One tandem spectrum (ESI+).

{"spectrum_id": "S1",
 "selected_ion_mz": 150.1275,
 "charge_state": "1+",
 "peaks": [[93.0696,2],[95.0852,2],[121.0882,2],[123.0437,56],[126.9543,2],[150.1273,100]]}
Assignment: Ion formula C10H16N+; adduct and structure open. It comes off at 4.1 min.

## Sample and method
Organism or sample type: Rattus norvegicus
Instrument: Q Exactive
Study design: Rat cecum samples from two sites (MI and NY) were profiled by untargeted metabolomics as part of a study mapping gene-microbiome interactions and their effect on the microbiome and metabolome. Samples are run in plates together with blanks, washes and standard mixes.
Sample metadata: material: cecum; setting: site MI; method: C18 reverse phase, positive mode, Q Exactive; extract: 50% MeOH
Title: CMI - SEED - Cecum Metabolomics
